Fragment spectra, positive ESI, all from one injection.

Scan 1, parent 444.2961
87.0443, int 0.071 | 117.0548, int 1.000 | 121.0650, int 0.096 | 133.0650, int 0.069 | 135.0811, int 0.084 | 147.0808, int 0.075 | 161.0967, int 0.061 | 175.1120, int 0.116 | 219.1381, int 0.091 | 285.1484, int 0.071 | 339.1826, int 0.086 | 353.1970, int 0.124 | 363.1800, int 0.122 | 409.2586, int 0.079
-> Fragments with one fitting formula: 135.0811 C9H11O+, 121.0650 C8H9O+, 117.0548 C5H9O3+, 87.0443 C4H7O2+. Eluted at 583 s.

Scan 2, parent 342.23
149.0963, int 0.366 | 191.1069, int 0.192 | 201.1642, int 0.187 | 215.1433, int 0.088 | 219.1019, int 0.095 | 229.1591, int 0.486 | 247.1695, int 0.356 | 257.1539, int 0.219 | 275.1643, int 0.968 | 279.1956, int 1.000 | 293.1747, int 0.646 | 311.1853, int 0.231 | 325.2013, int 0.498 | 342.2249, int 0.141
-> Fragments with one fitting formula: 149.0963 C10H13O+. Eluted at 600 s.

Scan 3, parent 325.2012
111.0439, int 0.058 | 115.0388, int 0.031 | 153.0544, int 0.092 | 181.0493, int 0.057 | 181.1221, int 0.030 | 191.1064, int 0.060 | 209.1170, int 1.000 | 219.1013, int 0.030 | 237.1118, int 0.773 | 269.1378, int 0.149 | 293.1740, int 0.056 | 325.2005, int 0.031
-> Fragments with one fitting formula: 111.0439 C6H7O2+. Eluted at 604 s.

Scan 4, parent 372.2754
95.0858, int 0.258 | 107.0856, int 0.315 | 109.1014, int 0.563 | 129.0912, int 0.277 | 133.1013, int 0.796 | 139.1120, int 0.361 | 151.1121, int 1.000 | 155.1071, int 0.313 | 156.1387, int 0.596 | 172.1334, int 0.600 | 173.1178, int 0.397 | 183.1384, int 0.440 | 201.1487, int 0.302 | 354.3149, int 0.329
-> Fragments with one fitting formula: 173.1178 C9H17O3+, 172.1334 C9H18NO2+, 156.1387 C9H18NO+, 155.1071 C9H15O2+, 151.1121 C10H15O+, 139.1120 C9H15O+, 133.1013 C10H13+, 129.0912 C7H13O2+, 109.1014 C8H13+, 107.0856 C8H11+, 95.0858 C7H11+. Eluted at 586 s.

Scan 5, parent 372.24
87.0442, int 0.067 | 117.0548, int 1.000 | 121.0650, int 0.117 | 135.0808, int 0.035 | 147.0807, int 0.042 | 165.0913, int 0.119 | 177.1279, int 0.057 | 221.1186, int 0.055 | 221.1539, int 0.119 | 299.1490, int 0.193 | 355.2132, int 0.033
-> Fragments with one fitting formula: 121.0650 C8H9O+, 117.0548 C5H9O3+, 87.0442 C4H7O2+. Eluted at 601 s.

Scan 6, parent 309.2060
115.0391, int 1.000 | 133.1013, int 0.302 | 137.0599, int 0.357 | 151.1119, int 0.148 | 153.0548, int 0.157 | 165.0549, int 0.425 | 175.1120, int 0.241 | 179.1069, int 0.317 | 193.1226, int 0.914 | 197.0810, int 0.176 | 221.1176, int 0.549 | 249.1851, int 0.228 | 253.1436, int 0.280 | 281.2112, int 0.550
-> Fragments with one fitting formula: 153.0548 C8H9O3+, 151.1119 C10H15O+, 133.1013 C10H13+, 115.0391 C5H7O3+. Eluted at 590 s.

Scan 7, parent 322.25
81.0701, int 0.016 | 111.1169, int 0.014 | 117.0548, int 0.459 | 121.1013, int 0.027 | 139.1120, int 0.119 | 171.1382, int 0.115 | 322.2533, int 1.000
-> Fragments with one fitting formula: 171.1382 C10H19O2+, 139.1120 C9H15O+, 121.1013 C9H13+, 117.0548 C5H9O3+. Eluted at 586 s.

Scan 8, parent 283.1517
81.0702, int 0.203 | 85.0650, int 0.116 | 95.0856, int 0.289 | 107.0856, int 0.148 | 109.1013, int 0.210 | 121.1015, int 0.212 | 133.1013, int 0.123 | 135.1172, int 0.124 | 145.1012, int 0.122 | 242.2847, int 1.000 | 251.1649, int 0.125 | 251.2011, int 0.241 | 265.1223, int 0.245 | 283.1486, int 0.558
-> Fragments with one fitting formula: 145.1012 C11H13+, 133.1013 C10H13+, 121.1015 C9H13+, 109.1013 C8H13+, 107.0856 C8H11+, 95.0856 C7H11+, 85.0650 C5H9O+, 81.0702 C6H9+. Eluted at 595 s.

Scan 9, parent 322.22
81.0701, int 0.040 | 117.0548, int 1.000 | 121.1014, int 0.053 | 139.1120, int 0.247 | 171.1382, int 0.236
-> Fragments with one fitting formula: 139.1120 C9H15O+, 121.1014 C9H13+, 117.0548 C5H9O3+. Eluted at 586 s.

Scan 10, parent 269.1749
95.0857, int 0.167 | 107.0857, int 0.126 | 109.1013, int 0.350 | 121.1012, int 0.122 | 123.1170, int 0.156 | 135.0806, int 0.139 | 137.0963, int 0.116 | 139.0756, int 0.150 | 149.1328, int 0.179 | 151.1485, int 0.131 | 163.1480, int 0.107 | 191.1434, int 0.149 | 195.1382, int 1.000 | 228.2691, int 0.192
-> Fragments with one fitting formula: 163.1480 C12H19+, 151.1485 C11H19+, 149.1328 C11H17+, 137.0963 C9H13O+, 135.0806 C9H11O+, 123.1170 C9H15+, 121.1012 C9H13+, 109.1013 C8H13+, 107.0857 C8H11+, 95.0857 C7H11+. Eluted at 589 s.

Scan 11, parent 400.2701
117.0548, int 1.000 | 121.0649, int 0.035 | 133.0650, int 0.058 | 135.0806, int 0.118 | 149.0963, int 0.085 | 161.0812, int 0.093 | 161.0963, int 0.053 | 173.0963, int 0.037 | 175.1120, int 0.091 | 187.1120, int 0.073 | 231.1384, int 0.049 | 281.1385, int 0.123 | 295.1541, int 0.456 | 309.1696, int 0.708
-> Fragments with one fitting formula: 161.0812 C7H13O4+, 149.0963 C10H13O+, 135.0806 C9H11O+, 117.0548 C5H9O3+. Eluted at 587 s.

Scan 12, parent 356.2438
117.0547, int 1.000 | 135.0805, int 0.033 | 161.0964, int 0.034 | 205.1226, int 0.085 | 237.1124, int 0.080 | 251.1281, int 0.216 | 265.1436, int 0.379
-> Fragments with one fitting formula: 117.0547 C5H9O3+. Eluted at 588 s.

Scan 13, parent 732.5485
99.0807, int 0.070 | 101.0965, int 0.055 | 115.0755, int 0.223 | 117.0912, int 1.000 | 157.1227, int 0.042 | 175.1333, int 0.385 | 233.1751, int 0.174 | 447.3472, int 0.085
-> Fragments with one fitting formula: 117.0912 C6H13O2+, 115.0755 C6H11O2+, 101.0965 C6H13O+, 99.0807 C6H11O+. Eluted at 592 s.

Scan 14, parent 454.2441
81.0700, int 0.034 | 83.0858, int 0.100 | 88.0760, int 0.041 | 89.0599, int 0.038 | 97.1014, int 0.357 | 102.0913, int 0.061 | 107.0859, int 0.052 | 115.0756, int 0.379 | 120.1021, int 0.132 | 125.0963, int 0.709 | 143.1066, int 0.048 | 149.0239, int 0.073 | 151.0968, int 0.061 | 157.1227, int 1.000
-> Fragments with one fitting formula: 157.1227 C9H17O2+, 151.0968 C6H15O4+, 125.0963 C8H13O+, 120.1021 C5H14NO2+, 115.0756 C6H11O2+, 107.0859 C8H11+, 102.0913 C5H12NO+, 97.1014 C7H13+, 83.0858 C6H11+. Eluted at 599 s.

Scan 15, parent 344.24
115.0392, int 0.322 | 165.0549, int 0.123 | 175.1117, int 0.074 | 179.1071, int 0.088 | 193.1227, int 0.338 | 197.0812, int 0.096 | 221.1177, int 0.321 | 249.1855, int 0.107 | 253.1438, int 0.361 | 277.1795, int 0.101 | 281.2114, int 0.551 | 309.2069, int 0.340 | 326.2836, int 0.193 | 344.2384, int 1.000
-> Fragments with one fitting formula: 115.0392 C5H7O3+. Eluted at 592 s.

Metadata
Source given for the study: environmental samples
MS platform: Q Exactive
Material: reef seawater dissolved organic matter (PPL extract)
Extract: solid-phase extraction (PPL)
Setting: coral reef, Moorea
Project: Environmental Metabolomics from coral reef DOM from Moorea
